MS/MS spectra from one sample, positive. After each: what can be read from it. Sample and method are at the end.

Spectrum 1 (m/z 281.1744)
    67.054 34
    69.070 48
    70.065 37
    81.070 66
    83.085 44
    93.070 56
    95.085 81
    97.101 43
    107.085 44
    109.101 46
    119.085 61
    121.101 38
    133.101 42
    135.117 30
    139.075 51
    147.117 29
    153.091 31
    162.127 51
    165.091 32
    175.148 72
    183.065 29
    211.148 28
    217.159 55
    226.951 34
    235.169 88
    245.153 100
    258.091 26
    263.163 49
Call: Neutral losses: H2O to 263.163, 2 H2O to 245.153, CH2O2 to 235.169, CH2O2 + H2O to 217.159. Fragments with one fitting formula: 165.091 C10H13O2+, 162.127 C11H16N+, 153.091 C9H13O2+, 147.117 C11H15+, 139.075 C8H11O2+, 135.117 C10H15+, 133.101 C10H13+, 121.101 C9H13+, 119.085 C9H11+, 109.101 C8H13+, 107.085 C8H11+, 97.101 C7H13+, 95.085 C7H11+, 93.070 C7H9+, 83.085 C6H11+, 81.070 C6H9+, 70.065 C4H8N+, 69.070 C5H9+, 67.054 C5H7+. No confident formula. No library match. RT 5.1 min.

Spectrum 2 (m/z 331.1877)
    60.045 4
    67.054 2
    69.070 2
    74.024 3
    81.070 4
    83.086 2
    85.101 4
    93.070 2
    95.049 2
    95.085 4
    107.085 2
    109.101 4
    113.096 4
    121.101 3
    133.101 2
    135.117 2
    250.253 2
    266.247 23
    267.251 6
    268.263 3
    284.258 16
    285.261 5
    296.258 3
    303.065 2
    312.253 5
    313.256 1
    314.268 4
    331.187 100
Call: Tentative composition C18H28NaO4+. RT 5.2 min.

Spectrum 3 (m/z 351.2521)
    57.034 22 [C3H5O+]
    67.054 48 [C5H7+]
    69.070 27 [C5H9+]
    79.054 42 [C6H7+]
    81.070 71 [C6H9+]
    91.054 37 [C7H7+]
    93.070 100 [C7H9+]
    95.085 73 [C7H11+]
    99.080 24 [C6H11O+]
    105.070 43 [C8H9+]
    107.085 59 [C8H11+]
    109.101 30 [C8H13+]
    119.085 45 [C9H11+]
    121.101 48 [C9H13+]
    129.054 63 [C6H9O3+]
    131.085 25 [C10H11+]
    133.101 38 [C10H13+]
    135.117 22 [C10H15+]
    147.117 29 [C11H15+]
    157.101 29 [C12H13+ (loss of C9H22O4)]
    161.132 31 [C12H17+ (loss of C9H18O4)]
    163.148 50 [C12H19+ (loss of C9H16O4)]
    171.116 36 [C13H15+ (loss of C8H20O4)]
    175.148 44 [C13H19+ (loss of C8H16O4)]
    217.195 34 [C16H25+ (loss of C5H10O4)]
    241.195 54 [C18H25+ (loss of C3H10O4)]
    259.205 64 [C18H27O+ (loss of C3H8O3)]
    351.254 46 [C21H35O4+ precursor]
Call: C21H35O4+; most likely C21H34O4 as [M+H]+. No structure assigned. (p = 0.90). RT 5.2 min.

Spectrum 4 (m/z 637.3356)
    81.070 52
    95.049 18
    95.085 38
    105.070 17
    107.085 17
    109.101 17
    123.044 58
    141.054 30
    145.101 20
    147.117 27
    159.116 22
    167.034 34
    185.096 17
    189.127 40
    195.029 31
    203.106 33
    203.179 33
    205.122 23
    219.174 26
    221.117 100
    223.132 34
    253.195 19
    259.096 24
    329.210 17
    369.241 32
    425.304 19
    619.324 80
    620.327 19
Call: Candidate ion formulas, none certain: C37H49O9+ (95% of fragment height). If C37H49O9+: peaks explained: 619.324 C37H47O8+, 425.304 C28H41O3+, 369.241 C24H33O3+, 329.210 C21H29O3+, 259.096 C15H15O4+, 253.195 C19H25+, 223.132 C13H19O3+, 221.117 C13H17O3+, 219.174 C15H23O+, 205.122 C13H17O2+, 203.179 C15H23+, 203.106 C13H15O2+, 195.029 C9H7O5+, 189.127 C13H17O+, 185.096 C13H13O+, 167.034 C8H7O4+, 159.116 C12H15+, 147.117 C11H15+, 145.101 C11H13+, 141.054 C7H9O3+, 123.044 C7H7O2+, 109.101 C8H13+, 107.085 C8H11+, 105.070 C8H9+, 95.085 C7H11+, 95.049 C6H7O+, 81.070 C6H9+. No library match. RT 5.2 min.

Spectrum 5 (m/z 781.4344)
    69.034 10 [C4H5O+]
    71.049 50 [C4H7O+]
    81.033 10 [C5H5O+]
    81.070 9 [C6H9+]
    83.049 10 [C5H7O+]
    85.028 100 [C4H5O2+]
    85.065 13 [C5H9O+]
    103.039 15 [C4H7O3+]
    109.028 23 [C6H5O2+]
    109.101 12 [C8H13+]
    111.044 15 [C6H7O2+]
    113.060 10 [C6H9O2+]
    121.101 10 [C9H13+]
    127.039 41 [C6H7O3+]
    129.054 35 [C6H9O3+]
    133.101 8 [C10H13+]
    145.049 9 [C6H9O4+]
    145.101 8 [C11H13+]
    147.117 15 [C11H15+]
    157.101 29 [C12H13+]
    159.116 11 [C12H15+]
    169.049 15 [C8H9O4+]
    187.060 27 [C8H11O5+]
    205.070 38 [C8H13O6+]
    253.195 94 [C19H25+]
    254.198 12
    271.205 21 [C19H27O+]
    763.423 13 [C41H63O13+ (loss of H2O)]
Call: C41H65O14+; most likely C41H64O14 as [M+H]+. No structure assigned. Likely class: Steroids and steroid derivatives. (p = 0.81). RT 5.2 min.

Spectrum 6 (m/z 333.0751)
    60.045 2
    74.024 2
    81.070 3
    95.085 3
    119.085 2
    123.044 2
    135.117 2
    175.148 2
    234.140 2
    245.116 2
    250.253 5
    263.070 3 [C17H11O3+ (loss of C3H2O2)]
    268.263 3
    270.042 6
    273.111 2
    287.070 2 [C19H11O3+ (loss of CH2O2)]
    288.052 6
    289.049 41
    290.052 4
    293.058 8
    296.258 3
    305.080 22 [C19H13O4+ (loss of CO)]
    306.084 2
    307.060 2 [C18H11O5+ (loss of C2H2)]
    311.069 2
    314.268 7
    315.271 2
    333.075 100 [C20H13O5+ precursor]
Call: C20H13O5+; most likely C20H12O5 as [M+H]+. No structure assigned. (p = 0.78). RT 5.2 min.
Possible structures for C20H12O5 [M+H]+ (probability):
- 1,4,9-trihydroxy-1,2-dihydroperylene-3,10-dione, O=c1ccc2c3c(c4ccc(O)c5c(=O)ccc2c45)C(O)CC(O)=c13: 0.11
- something else: 0.89

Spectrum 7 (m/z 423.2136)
    69.069 3 [C5H9+]
    81.069 5
    83.084 3
    93.068 3
    95.084 7
    107.084 4
    109.100 3
    111.080 3 [C7H11O+]
    119.084 4
    121.100 4
    123.117 4 [C9H15+]
    137.132 3 [C10H17+]
    157.101 3 [C12H13+]
    167.034 4 [C8H7O4+]
    173.096 5 [C12H13O+]
    195.029 3 [C9H7O5+]
    235.169 7 [C15H23O2+ (loss of C9H9NaO3)]
    236.172 14
    265.159 3 [C19H21O+ (loss of C5H11NaO4)]
    267.174 4 [C19H23O+ (loss of C5H9NaO4)]
    284.138 4
    361.177 22 [C22H26NaO3+ (loss of C2H6O2)]
    362.181 4
    379.187 62 [C22H28NaO4+ (loss of C2H4O)]
    380.191 9
    386.203 3
    405.202 9 [C24H30NaO4+ (loss of H2O)]
    423.214 100 [C24H32NaO5+ precursor]
Call: C24H32NaO5+; most likely C24H32O5 as [M+Na]+. No structure assigned. (p = 0.74). RT 5.2 min.

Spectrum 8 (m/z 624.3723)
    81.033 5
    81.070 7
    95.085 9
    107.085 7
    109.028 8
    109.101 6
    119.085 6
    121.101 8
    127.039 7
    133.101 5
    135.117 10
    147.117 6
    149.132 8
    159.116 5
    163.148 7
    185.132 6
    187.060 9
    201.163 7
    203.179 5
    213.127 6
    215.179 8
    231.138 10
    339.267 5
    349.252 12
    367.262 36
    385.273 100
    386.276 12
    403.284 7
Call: Fragments with one fitting formula: 163.148 C12H19+, 159.116 C12H15+, 149.132 C11H17+, 147.117 C11H15+, 135.117 C10H15+, 127.039 C6H7O3+, 121.101 C9H13+, 119.085 C9H11+, 109.101 C8H13+, 109.028 C6H5O2+, 107.085 C8H11+, 95.085 C7H11+, 81.070 C6H9+. Candidate ion formulas, none certain: C33H54NO10+ (90% of fragment height). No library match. RT 5.3 min.

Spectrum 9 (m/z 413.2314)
    107.085 36 [C8H11+]
    109.065 29 [C7H9O+]
    135.080 27 [C9H11O+]
    157.101 37 [C12H13+]
    171.116 32 [C13H15+]
    173.096 39 [C12H13O+]
    182.118 47
    195.116 27 [C15H15+]
    197.132 38 [C15H17+]
    209.132 30 [C16H17+]
    214.107 100
    221.132 32 [C17H17+ (loss of C8H16O5)]
    223.148 55 [C17H19+ (loss of C8H14O5)]
    237.127 33 [C17H17O+ (loss of C8H16O4)]
    243.137 29 [C16H19O2+ (loss of C9H14O3)]
    247.148 32 [C19H19+ (loss of C6H14O5)]
    249.127 31 [C18H17O+ (loss of C7H16O4)]
    253.195 50 [C19H25+ (loss of C6H8O5)]
    255.138 35 [C17H19O2+ (loss of C8H14O3)]
    271.205 44 [C19H27O+ (loss of C6H6O4)]
    277.158 28 [C20H21O+ (loss of C5H12O4)]
    291.174 28 [C21H23O+ (loss of C4H10O4)]
    309.184 27 [C21H25O2+ (loss of C4H8O3)]
    319.169 45 [C22H23O2+ (loss of C3H10O3)]
    337.179 55 [C22H25O3+ (loss of C3H8O2)]
    355.189 54 [C22H27O4+ (loss of C3H6O)]
    377.210 28 [C25H29O3+ (loss of 2 H2O)]
    395.220 30
Call: Ion formula C25H33O5+; adduct and structure open. (p = 0.98). RT 5.3 min.

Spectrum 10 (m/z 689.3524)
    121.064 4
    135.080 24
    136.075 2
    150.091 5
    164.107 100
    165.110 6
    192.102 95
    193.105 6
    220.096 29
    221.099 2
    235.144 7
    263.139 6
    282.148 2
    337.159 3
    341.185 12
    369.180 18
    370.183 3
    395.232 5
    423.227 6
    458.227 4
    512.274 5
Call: Fragments with one fitting formula: 164.107 C10H14NO+, 150.091 C9H12NO+, 135.080 C9H11O+. No confident formula. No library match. RT 5.3 min.

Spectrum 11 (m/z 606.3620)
    81.070 7 [C6H9+]
    93.070 5 [C7H9+]
    95.085 7 [C7H11+]
    107.085 6 [C8H11+]
    109.028 7 [C6H5O2+]
    109.101 4 [C8H13+]
    119.085 4
    121.101 6 [C9H13+]
    127.039 7 [C6H7O3+]
    133.101 4 [C10H13+]
    135.117 8 [C10H15+]
    147.117 5 [C11H15+]
    149.132 5 [C11H17+]
    159.116 4
    161.132 4 [C12H17+]
    187.060 7 [C8H11O5+]
    201.163 4 [C15H21+]
    213.127 4
    215.179 5 [C16H23+]
    231.138 6 [C15H19O2+]
    337.252 4
    339.267 4
    349.252 10 [C25H33O+]
    355.262 4
    367.262 30 [C25H35O2+]
    385.273 100 [C25H37O3+]
    386.276 12
    403.283 29 [C25H39O4+]
Call: Tentative composition C33H52NO9+. (p = 0.56). RT 5.3 min.

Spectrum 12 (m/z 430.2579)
    95.085 7 [C7H11+]
    119.085 7 [C9H11+]
    161.132 12 [C12H17+]
    170.117 28 [C9H16NO2+]
    182.117 25 [C10H16NO2+]
    196.097 6 [C10H14NO3+]
    214.107 100 [C10H16NO4+]
    215.110 7
    223.148 7 [C17H19+]
    233.132 7 [C18H17+ (loss of C7H19NO5)]
    234.140 7
    235.148 8 [C18H19+ (loss of C7H17NO5)]
    247.148 28
    265.158 10 [C19H21O+ (loss of C6H15NO4)]
    269.190 9 [C19H25O+ (loss of C6H11NO4)]
    273.148 10 [C17H21O3+ (loss of C8H15NO2)]
    275.143 18
    293.153 24
    303.174 17 [C22H23O+ (loss of C3H13NO4)]
    331.205 9 [C24H27O+ (loss of CH9NO4)]
    340.227 11 [C22H30NO2+ (loss of C3H6O3)]
    349.216 11 [C24H29O2+ (loss of CH7NO3)]
    358.237 12 [C22H32NO3+ (loss of C3H4O2)]
    359.200 10 [C25H27O2+ (loss of H9NO3)]
    377.210 13 [C25H29O3+ (loss of 2 H2O + NH3)]
    394.273 17
    412.284 76
    413.288 16
Call: Tentative composition C25H36NO5+. (p = 0.67). RT 5.3 min.

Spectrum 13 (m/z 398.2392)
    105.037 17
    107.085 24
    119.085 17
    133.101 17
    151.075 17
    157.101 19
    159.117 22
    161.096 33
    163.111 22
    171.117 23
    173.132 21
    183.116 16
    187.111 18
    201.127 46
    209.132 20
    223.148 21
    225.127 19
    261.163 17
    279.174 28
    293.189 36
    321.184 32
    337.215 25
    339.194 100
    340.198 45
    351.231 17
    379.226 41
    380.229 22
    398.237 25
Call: Tentative composition C25H33O4+. The selected precursor is its M+1 isotope peak. (p = 0.74). RT 5.3 min.

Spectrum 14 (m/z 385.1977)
    163.036 16 [C7H8NaO3+]
    164.040 1
    245.151 45 [C14H22NaO2+ (loss of C7H8O3)]
    246.154 5
    322.310 1
    367.262 1
    385.198 100 [C21H30NaO5+ precursor]
Call: C21H30NaO5+; most likely C21H30O5 as [M+Na]+. No structure assigned. (p = 0.72). RT 5.4 min.
Possible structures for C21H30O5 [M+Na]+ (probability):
- Talarolutin A, CC1CC(=O)C2=C(O1)OC1(C)CCC3C(C)(C)C(O)CC(=O)C3(C)C1C2: 0.06
- CC1CC(=O)C2=C(O1)OC1(C)CCC3(O)C(C)(C)CCC(=O)C3(C)C1C2: 0.04
- something else: 0.90

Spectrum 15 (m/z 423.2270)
    69.070 14 [C5H9+]
    107.049 3
    121.065 100 [C8H9O+]
    122.068 5
    127.050 2
    136.076 11 [C8H10NO+]
    150.091 4 [C9H12NO+]
    161.059 4 [C10H9O2+]
    164.107 37 [C10H14NO+]
    175.111 8 [C12H15O+]
    192.102 3
    268.133 2
    327.169 9 [C19H23N2O3+ (loss of C6H8O)]
    355.164 53 [C20H23N2O4+ (loss of C5H8)]
    356.167 7
    423.226 6 [C25H31N2O4+ precursor]
Call: Likely Alternarizine B, COc1ccc(CC2C(=O)NC(Cc3ccc(OCC=C(C)C)cc3)C(=O)N2C)cc1 or a close isomer (C25H30N2O4, [M+H]+). Likely class: Carboxylic acids and derivatives. (p = 0.74). RT 5.4 min.
Possible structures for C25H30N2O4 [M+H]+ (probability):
- Alternarizine B, COc1ccc(CC2C(=O)NC(Cc3ccc(OCC=C(C)C)cc3)C(=O)N2C)cc1: 0.74
- something else: 0.26

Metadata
Organism or sample type: Alternaria
Acquired on: Q Exactive
Method: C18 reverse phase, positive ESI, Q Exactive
Material: fungal culture extract
Time: 3 weeks
Extract: ethyl acetate
Study: Chemical and Genetic Fungal Diversity
MassIVE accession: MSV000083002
